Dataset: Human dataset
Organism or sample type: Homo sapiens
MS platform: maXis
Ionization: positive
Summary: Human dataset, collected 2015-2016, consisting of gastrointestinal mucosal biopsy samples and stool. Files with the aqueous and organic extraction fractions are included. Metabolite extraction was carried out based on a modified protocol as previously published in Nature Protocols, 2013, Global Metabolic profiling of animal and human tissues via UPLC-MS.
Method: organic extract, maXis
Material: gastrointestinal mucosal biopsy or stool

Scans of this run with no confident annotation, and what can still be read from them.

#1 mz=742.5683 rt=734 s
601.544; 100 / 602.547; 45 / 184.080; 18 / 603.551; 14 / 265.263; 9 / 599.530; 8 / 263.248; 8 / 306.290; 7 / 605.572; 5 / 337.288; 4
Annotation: C42H81NO7P+; most likely C42H80NO7P as [M+H]+. No structure assigned. This scan alone may not settle the call.

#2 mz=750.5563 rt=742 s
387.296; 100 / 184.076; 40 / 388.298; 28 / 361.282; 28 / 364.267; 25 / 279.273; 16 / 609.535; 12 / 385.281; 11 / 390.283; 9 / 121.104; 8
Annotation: Mass differences fit C2H8NO4P to 609.535.

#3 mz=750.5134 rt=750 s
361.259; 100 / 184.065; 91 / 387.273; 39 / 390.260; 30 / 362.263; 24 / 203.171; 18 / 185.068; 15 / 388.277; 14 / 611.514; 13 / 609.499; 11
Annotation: Mass differences fit C2H8NO4P to 609.499.

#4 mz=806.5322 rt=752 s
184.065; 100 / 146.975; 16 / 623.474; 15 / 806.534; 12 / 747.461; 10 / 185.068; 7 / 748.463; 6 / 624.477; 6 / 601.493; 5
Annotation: Tentative composition C43H78NNaO9P+.
Annotated peaks: 806.534 = C43H78NNaO9P+ (precursor); 747.461 = C40H69NaO9P+ (C3H9N lost)

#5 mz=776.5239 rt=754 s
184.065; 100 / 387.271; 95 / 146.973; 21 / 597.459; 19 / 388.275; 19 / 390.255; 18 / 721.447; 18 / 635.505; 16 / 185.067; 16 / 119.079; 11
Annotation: Mass differences fit C2H8NO4P to 635.505.

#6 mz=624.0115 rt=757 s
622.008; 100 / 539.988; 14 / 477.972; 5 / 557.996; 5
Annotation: Likely inorganic or metal-containing ion.

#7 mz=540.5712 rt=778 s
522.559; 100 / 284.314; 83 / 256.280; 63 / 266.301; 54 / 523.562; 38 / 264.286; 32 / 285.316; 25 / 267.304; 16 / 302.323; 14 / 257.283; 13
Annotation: Tentative composition C35H74NO2+. Much of the strong signal is not assigned to this ion.

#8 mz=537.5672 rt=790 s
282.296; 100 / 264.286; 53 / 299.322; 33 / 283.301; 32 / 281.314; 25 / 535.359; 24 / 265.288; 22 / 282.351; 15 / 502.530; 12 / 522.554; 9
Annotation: Mass differences fit H2O + NH3 to 502.530.

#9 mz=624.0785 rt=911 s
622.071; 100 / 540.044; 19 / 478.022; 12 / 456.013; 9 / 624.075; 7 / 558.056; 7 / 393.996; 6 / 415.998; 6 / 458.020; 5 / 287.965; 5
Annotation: Mass differences fit C6H10O4 to 478.022. Candidate ion formulas, none certain: C17H28N3O18P2+, score 0.15.

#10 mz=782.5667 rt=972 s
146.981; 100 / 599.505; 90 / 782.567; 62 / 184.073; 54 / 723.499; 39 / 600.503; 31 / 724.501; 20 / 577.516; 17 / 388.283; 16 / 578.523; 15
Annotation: C42H82NNaO8P+; most likely C42H82NO8P as [M+Na]+. No structure assigned. Likely class: Glycerophospholipids.
Annotated peaks: 782.567 = C42H82NNaO8P+ (precursor); 600.503 = C33H72NNaO4P+ (C9H10O4 lost); 599.505 = C39H67O4+ (C3H15NNaO4P lost); 146.981 = C2H5NaO4P+

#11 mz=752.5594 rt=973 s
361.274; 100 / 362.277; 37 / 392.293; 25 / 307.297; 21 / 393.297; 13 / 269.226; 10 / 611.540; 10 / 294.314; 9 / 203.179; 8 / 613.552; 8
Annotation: C43H79NO7P+; most likely C43H78NO7P as [M+H]+. No structure assigned. Likely class: Glycerophospholipids.
Annotated peaks: 613.552 = C41H73O3+ (C2H6NO4P lost); 611.540 = C41H71O3+ (C2H8NO4P lost); 393.297 = C24H41O4+; 361.274 = C23H37O3+; 307.297 = C21H39O+; 294.314 = C20H40N+; 269.226 = C20H29+; 203.179 = C15H23+

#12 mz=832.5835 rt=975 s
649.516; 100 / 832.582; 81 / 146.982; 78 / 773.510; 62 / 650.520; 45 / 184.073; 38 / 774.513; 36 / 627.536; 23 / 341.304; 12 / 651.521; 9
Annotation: Tentative composition C46H84NNaO8P+. Likely class: Glycerophospholipids.
Annotated peaks: 832.582 = C46H84NNaO8P+ (precursor); 773.510 = C43H75NaO8P+ (C3H9N lost); 341.304 = C21H41O3+; 146.982 = C2H5NaO4P+

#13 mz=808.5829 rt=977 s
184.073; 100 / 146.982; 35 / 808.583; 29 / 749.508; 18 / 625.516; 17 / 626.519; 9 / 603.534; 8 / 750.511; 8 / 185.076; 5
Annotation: Tentative composition C44H84NNaO8P+. Another ion of the same compound would help confirm this.
Annotated peaks: 808.583 = C44H84NNaO8P+ (precursor); 749.508 = C41H75NaO8P+ (C3H9N lost); 626.519 = C35H74NNaO4P+ (C9H10O4 lost); 146.982 = C2H5NaO4P+

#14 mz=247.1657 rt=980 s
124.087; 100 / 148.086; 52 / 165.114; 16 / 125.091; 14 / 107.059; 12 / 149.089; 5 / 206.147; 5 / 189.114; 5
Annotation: Tentative composition C12H19N6+.
Annotated peaks: 189.114 = C10H13N4+ (C2H6N2 lost); 165.114 = C8H13N4+ (C4H6N2 lost); 148.086 = C8H10N3+ (C4H9N3 lost); 124.087 = C6H10N3+ (C6H9N3 lost); 107.059 = C6H7N2+ (C6H12N4 lost)

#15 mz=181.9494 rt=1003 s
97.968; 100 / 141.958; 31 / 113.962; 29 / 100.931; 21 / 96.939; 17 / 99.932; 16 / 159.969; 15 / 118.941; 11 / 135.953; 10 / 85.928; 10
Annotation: Likely inorganic or metal-containing ion. This scan alone may not settle the call.
